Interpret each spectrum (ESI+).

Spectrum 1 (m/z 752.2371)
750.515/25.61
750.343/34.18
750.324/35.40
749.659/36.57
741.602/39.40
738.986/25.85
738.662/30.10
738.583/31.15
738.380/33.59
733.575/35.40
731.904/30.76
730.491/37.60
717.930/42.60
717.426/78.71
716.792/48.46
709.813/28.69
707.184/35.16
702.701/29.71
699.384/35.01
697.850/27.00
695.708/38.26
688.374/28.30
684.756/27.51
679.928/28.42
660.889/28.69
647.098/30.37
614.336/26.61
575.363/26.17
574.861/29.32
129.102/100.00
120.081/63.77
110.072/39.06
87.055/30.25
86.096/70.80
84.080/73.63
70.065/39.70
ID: By mass alone: 87.055 C3H7N2O+, 86.096 C5H12N+, 84.080 C5H10N+, 70.065 C4H8N+. The spectrum may be mixed. Elutes at 7.5 min. Collision energy 15.

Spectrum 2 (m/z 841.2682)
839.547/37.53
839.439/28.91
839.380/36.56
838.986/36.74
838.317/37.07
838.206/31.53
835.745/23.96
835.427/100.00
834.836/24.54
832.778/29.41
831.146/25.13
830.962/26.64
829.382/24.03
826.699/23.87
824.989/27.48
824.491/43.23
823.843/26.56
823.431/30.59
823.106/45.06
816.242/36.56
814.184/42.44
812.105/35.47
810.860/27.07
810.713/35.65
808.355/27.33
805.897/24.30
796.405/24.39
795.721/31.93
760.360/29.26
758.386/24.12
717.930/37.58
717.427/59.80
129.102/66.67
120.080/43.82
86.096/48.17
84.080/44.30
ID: By mass alone: 86.096 C5H12N+, 84.080 C5H10N+. The spectrum may be mixed. Elutes at 7.5 min. Collision energy 15.

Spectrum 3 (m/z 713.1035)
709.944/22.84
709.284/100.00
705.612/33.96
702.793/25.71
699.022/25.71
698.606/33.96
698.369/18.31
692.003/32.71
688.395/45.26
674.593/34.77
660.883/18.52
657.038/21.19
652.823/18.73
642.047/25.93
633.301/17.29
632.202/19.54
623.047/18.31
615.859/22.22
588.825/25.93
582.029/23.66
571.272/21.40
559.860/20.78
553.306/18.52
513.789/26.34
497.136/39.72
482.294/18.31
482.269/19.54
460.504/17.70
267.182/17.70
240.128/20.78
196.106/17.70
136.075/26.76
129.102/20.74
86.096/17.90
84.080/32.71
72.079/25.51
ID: By mass alone: 86.096 C5H12N+, 84.080 C5H10N+, 72.079 C4H10N+. The spectrum may be mixed. Elutes at 7.4 min. Collision energy 15.

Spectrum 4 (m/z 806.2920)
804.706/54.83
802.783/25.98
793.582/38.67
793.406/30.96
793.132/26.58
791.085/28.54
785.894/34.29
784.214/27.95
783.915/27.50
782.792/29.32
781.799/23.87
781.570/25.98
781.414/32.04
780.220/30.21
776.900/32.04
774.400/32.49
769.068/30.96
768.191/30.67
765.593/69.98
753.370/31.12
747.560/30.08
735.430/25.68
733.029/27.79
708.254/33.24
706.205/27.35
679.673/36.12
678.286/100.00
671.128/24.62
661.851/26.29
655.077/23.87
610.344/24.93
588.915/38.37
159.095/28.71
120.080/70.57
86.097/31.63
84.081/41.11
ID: By mass alone: 86.097 C5H12N+, 84.081 C5H10N+. The spectrum may be mixed. Elutes at 7.5 min. Collision energy 15.

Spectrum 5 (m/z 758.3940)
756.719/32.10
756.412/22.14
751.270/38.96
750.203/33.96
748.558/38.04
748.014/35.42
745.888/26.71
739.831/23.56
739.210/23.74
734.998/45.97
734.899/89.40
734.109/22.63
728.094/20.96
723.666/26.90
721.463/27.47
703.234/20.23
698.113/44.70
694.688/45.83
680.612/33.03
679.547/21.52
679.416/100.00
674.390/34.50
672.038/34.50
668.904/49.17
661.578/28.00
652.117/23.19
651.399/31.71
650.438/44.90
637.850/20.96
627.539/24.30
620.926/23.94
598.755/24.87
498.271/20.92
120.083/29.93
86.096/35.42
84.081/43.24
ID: By mass alone: 86.096 C5H12N+, 84.081 C5H10N+. The spectrum may be mixed. Elutes at 7.4 min. Collision energy 15.

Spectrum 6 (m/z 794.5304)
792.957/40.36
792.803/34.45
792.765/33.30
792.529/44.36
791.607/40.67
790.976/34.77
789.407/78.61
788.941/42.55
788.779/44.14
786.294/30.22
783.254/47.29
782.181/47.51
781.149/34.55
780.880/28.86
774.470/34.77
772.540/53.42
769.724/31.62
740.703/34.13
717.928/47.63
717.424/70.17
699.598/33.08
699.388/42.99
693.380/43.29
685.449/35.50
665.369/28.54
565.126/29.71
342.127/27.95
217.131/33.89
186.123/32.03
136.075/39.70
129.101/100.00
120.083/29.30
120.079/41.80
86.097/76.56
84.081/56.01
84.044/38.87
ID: Likely multiply charged ion. Another ion of the same compound would help confirm this. The spectrum may be mixed. Elutes at 7.6 min. Collision energy 15.

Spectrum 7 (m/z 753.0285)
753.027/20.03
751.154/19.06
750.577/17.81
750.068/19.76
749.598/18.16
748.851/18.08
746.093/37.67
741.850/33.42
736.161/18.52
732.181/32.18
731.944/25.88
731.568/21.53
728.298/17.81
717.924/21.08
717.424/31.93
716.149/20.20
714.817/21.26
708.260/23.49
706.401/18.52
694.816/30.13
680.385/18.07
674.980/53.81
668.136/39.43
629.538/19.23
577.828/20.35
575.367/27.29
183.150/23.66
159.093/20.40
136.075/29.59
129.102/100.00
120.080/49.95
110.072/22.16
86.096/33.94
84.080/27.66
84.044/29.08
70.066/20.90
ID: Precursor loses C6H6 to 674.980. By mass alone: 86.096 C5H12N+, 84.080 C5H10N+, 70.066 C4H8N+. The spectrum may be mixed. Elutes at 7.7 min. Collision energy 15.

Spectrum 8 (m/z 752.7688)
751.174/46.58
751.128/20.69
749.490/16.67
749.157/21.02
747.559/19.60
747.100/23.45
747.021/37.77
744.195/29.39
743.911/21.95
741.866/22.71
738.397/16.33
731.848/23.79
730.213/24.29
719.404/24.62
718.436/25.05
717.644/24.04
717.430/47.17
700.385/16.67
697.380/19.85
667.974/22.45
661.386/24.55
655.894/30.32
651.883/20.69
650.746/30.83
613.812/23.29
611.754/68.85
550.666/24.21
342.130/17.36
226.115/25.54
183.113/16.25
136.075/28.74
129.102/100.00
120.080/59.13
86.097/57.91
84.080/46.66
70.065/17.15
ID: Precursor loses C2H8NO4P to 611.754. By mass alone: 86.097 C5H12N+, 84.080 C5H10N+, 70.065 C4H8N+. The spectrum may be mixed. Elutes at 7.6 min. Collision energy 15.

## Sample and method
Acquired on: Waters SYNAPT G2-S
